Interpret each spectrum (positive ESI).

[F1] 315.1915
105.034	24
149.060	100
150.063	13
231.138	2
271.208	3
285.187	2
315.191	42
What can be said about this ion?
[M+Na]+ of C18H28O3; best candidate, uncertain: 2-nonoxyethyl benzoate, CCCCCCCCCOCCOC(=O)c1ccccc1. Estimated probability 0.67. Elutes at 317 s.
Peaks:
m/z 105.034 C7H5O+
m/z 149.060 C9H9O2+ (loss of C9H19NaO)
m/z 315.191 C18H28NaO3+ (precursor)
Ranked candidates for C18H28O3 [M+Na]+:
2-nonoxyethyl benzoate, CCCCCCCCCOCCOC(=O)c1ccccc1: 0.67
other: 0.33

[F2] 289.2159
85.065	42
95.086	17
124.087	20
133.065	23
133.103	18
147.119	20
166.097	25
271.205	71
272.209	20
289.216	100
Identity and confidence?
The ion is C19H29O2+. A better scan would help confirm this. Elutes at 323 s.

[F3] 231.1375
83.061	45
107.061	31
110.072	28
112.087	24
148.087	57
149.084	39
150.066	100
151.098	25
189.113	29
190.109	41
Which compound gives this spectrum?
Fragments with one fitting formula: 112.087 C5H10N3+, 110.072 C5H8N3+, 83.061 C4H7N2+. Possible markers: 110.072 (histidine immonium). No confident formula. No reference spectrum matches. Elutes at 360 s.

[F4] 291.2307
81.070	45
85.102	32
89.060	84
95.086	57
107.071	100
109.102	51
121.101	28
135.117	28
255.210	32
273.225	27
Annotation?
Mass differences fit 2 H2O to 255.210. Fragments with one fitting formula: 135.117 C10H15+, 121.101 C9H13+, 109.102 C8H13+, 95.086 C7H11+, 89.060 C4H9O2+, 81.070 C6H9+. Possible markers: 89.060 (polyethylene glycol unit). No confident formula. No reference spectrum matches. Elutes at 335 s.

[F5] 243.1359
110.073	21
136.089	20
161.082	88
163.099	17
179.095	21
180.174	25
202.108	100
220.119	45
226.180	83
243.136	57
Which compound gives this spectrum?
The ion is C12H15N6+. This ion alone may not settle the call. Elutes at 356 s.

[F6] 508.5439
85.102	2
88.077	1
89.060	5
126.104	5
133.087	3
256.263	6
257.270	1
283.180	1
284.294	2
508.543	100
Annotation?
Best ion formula, uncertain: C34H70NO+. Elutes at 351 s.

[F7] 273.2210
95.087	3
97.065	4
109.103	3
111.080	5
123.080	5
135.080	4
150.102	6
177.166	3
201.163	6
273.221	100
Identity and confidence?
Best ion formula, uncertain: C19H29O+. A better scan would help confirm this. Elutes at 354 s.

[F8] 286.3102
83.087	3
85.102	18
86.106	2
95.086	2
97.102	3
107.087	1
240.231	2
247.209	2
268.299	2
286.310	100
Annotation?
Best ion formula, uncertain: C18H40NO+. A better scan would help confirm this. Estimated probability 0.74. Elutes at 339 s.
Peaks:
m/z 85.102 C6H13+
m/z 95.086 C7H11+ (loss of C11H29NO)
m/z 97.102 C7H13+ (loss of C11H27NO)
m/z 286.310 C18H40NO+ (precursor)

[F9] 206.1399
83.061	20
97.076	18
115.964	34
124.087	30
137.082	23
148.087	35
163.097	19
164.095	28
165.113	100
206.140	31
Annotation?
Best ion formula, uncertain: C10H16N5+. Estimated probability 0.68. Elutes at 360 s.
Peaks:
m/z 83.061 C4H7N2+ (loss of C6H9N3)
m/z 97.076 C5H9N2+ (loss of C5H7N3)
m/z 124.087 C6H10N3+ (loss of C4H6N2)
m/z 137.082 C6H9N4+ (loss of C4H7N)
m/z 148.087 C8H10N3+ (loss of C2H6N2)
m/z 163.097 C8H11N4+ (loss of C2H5N)
m/z 165.113 C8H13N4+ (loss of C2H3N)
m/z 206.140 C10H16N5+ (precursor)

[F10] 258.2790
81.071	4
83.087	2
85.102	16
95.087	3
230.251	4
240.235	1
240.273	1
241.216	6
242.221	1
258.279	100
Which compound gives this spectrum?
The ion is C16H36NO+. A better scan would help confirm this. Elutes at 319 s.

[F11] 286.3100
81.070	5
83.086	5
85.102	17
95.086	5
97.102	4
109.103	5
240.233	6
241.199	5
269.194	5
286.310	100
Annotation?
Best ion formula, uncertain: C18H40NO+. Elutes at 327 s.

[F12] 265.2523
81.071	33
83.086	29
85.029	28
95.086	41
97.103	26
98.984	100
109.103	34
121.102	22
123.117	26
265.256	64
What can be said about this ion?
Fragments with one fitting formula: 123.117 C9H15+, 121.102 C9H13+, 95.086 C7H11+, 83.086 C6H11+. No confident formula. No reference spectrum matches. Elutes at 345 s.

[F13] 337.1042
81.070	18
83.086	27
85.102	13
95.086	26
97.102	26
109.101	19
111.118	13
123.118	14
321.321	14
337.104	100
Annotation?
Best ion formula, uncertain: C18H18NaO5+. A better scan would help confirm this. Elutes at 345 s.

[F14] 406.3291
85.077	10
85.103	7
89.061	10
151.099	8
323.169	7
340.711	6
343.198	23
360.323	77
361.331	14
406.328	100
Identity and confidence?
The ion is C23H45NNaO3+. This ion alone may not settle the call. Elutes at 357 s.

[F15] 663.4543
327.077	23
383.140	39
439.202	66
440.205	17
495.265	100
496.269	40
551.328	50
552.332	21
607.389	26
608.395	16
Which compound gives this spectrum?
The ion is C42H64O4P+. Elutes at 358 s.

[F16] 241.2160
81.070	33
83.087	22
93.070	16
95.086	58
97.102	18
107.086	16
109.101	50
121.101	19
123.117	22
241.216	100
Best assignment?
Likely formula C15H28O2 ([M+H]+, ion C15H29O2+). Estimated probability 0.87. Elutes at 317 s.
Peaks:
m/z 81.070 C6H9+ (loss of C9H20O2)
m/z 93.070 C7H9+ (loss of C8H20O2)
m/z 95.086 C7H11+ (loss of C8H18O2)
m/z 97.102 C7H13+ (loss of C8H16O2)
m/z 107.086 C8H11+ (loss of C7H18O2)
m/z 109.101 C8H13+ (loss of C7H16O2)
m/z 121.101 C9H13+ (loss of C6H16O2)
m/z 123.117 C9H15+ (loss of C6H14O2)
m/z 241.216 C15H29O2+ (precursor)

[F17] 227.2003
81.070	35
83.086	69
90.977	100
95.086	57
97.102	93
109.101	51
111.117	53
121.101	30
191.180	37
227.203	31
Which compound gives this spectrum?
Likely formula C14H26O2 ([M+H]+, ion C14H27O2+). Estimated probability 0.94. Elutes at 322 s.
Peaks:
m/z 81.070 C6H9+ (loss of C8H18O2)
m/z 83.086 C6H11+ (loss of C8H16O2)
m/z 95.086 C7H11+ (loss of C7H16O2)
m/z 97.102 C7H13+ (loss of C7H14O2)
m/z 109.101 C8H13+ (loss of C6H14O2)
m/z 111.117 C8H15+ (loss of C6H12O2)
m/z 121.101 C9H13+ (loss of C5H14O2)
m/z 191.180 C14H23+ (loss of 2 H2O)
m/z 227.203 C14H27O2+ (precursor)
Ranked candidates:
delta-Tetradecalactone, CCCCCCCCCC1CCCC(=O)O1 as [M+H]+: 0.25
gamma-Tetradecalactone, CCCCCCCCCCC1CCC(=O)O1 as [M+H]+: 0.07
hydroxytetradecanoate, CCCCCCCCCCCC(O)CC(=O)O as [M+H-H2O]+: 0.06
other: 0.62

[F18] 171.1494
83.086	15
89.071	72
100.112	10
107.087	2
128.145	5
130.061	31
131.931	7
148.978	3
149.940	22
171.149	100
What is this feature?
Likely formula C9H18N2O ([M+H]+, ion C9H19N2O+). Estimated probability 0.90. Elutes at 323 s.
Peaks:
m/z 83.086 C6H11+ (loss of C3H8N2O)
m/z 89.071 C3H9N2O+ (loss of C6H10)
m/z 100.112 C6H14N+ (loss of C3H5NO)
m/z 171.149 C9H19N2O+ (precursor)
Ranked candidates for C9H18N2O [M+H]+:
1-Cyclohexyl-3-ethylurea, CCNC(=O)NC1CCCCC1: 0.13
other: 0.87

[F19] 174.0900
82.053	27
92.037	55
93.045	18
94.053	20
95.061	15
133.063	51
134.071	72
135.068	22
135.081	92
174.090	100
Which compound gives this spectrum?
Fragments with one fitting formula: 135.081 C9H11O+, 134.071 C7H8N3+. No confident formula. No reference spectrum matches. Elutes at 351 s.

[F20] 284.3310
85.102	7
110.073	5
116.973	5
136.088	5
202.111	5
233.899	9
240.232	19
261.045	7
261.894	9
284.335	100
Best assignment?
No confident formula. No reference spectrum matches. Elutes at 361 s.

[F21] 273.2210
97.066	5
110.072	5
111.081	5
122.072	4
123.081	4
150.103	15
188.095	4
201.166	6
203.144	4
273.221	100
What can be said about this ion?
The ion is C19H29O+. A better scan would help confirm this. Elutes at 360 s.

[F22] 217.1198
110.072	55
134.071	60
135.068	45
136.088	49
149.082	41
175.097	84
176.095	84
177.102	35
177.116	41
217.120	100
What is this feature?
Best ion formula, uncertain: C10H13N6+. A better scan would help confirm this. Estimated probability 0.72. Elutes at 351 s.
Peaks:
m/z 110.072 C5H8N3+ (loss of C5H5N3)
m/z 134.071 C7H8N3+ (loss of C3H5N3)
m/z 149.082 C7H9N4+ (loss of C3H4N2)
m/z 175.097 C9H11N4+ (loss of CH2N2)
m/z 177.102 C8H11N5+•
m/z 217.120 C10H13N6+ (precursor)

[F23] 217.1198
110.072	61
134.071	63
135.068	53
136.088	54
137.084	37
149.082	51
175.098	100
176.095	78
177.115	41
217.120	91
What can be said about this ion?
Best ion formula, uncertain: C10H13N6+. A better scan would help confirm this. Elutes at 357 s.

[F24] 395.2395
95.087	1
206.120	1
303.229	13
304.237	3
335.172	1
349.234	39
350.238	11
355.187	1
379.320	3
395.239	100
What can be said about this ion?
Best ion formula, uncertain: C20H36NaO6+. Estimated probability 0.67. Elutes at 321 s.
Peaks:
m/z 303.229 C18H32NaO2+ (loss of C2H4O4)
m/z 349.234 C19H34NaO4+ (loss of CH2O2)
m/z 395.239 C20H36NaO6+ (precursor)

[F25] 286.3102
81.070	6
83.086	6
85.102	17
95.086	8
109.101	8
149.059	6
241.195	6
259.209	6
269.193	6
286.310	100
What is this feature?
Best ion formula, uncertain: C18H40NO+. Elutes at 321 s.

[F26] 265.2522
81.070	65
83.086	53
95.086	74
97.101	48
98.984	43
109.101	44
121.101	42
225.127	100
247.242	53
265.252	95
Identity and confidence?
The ion is C18H33O+. Estimated probability 1.00. Elutes at 326 s.
Peaks:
m/z 81.070 C6H9+ (loss of C12H24O)
m/z 83.086 C6H11+ (loss of C12H22O)
m/z 95.086 C7H11+ (loss of C11H22O)
m/z 97.101 C7H13+ (loss of C11H20O)
m/z 109.101 C8H13+ (loss of C10H20O)
m/z 121.101 C9H13+ (loss of C9H20O)
m/z 247.242 C18H31+ (loss of H2O)
m/z 265.252 C18H33O+ (precursor)

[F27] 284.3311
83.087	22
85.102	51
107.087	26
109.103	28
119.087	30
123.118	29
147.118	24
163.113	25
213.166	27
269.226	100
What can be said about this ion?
Best ion formula, uncertain: C19H42N+. Some main peaks are unassigned, so the spectrum may be mixed. Elutes at 353 s.

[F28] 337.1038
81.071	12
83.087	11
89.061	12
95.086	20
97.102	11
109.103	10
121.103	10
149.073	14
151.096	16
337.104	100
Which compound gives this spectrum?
Best ion formula, uncertain: C18H18NaO5+. A better scan would help confirm this. Elutes at 331 s.

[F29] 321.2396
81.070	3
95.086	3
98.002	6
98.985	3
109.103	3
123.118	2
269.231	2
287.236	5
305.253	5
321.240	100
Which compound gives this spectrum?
Likely formula C18H34O3 ([M+Na]+, ion C18H34NaO3+). Elutes at 329 s.

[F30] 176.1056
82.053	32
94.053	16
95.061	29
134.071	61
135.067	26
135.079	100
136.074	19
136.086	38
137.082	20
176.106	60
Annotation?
Fragments with one fitting formula: 137.082 C6H9N4+, 135.067 C6H7N4+, 134.071 C7H8N3+. No confident formula. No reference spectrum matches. Elutes at 356 s.

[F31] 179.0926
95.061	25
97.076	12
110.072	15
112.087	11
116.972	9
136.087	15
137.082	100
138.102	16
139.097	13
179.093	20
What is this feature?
Likely formula C8H10N4O ([M+H]+, ion C8H11N4O+). Estimated probability 0.83. Elutes at 346 s.
Peaks:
m/z 95.061 C5H7N2+ (loss of C3H4N2O)
m/z 97.076 C5H9N2+ (loss of C3H2N2O)
m/z 110.072 C5H8N3+ (loss of C3H3NO)
m/z 112.087 C5H10N3+ (loss of C3HNO)
m/z 136.087 C7H10N3+ (loss of HNCO)
m/z 137.082 C6H9N4+ (loss of C2H2O)
m/z 179.093 C8H11N4O+ (precursor)

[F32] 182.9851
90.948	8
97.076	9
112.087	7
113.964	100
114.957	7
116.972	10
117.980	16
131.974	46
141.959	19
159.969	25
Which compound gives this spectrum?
Reads as inorganic or metal-containing ion. Estimated probability 0.80. Elutes at 357 s.

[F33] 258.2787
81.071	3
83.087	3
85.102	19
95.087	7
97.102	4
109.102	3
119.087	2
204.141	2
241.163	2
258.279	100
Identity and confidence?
The ion is C16H36NO+. A better scan would help confirm this. Estimated probability 0.97. Elutes at 325 s.
Peaks:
m/z 81.071 C6H9+ (loss of C10H27NO)
m/z 83.087 C6H11+ (loss of C10H25NO)
m/z 85.102 C6H13+ (loss of C10H23NO)
m/z 97.102 C7H13+ (loss of C9H23NO)
m/z 258.279 C16H36NO+ (precursor)

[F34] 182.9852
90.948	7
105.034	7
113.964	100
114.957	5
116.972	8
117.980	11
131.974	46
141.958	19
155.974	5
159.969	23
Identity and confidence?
Reads as inorganic or metal-containing ion. Estimated probability 0.80. Elutes at 343 s.

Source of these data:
Listed for the study as a whole: Homo sapiens, environmental samples
MS platform: Orbitrap (Q-Exactive)
Study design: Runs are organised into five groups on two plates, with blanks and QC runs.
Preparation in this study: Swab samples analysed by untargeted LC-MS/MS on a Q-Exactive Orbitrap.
Material: swab
MassIVE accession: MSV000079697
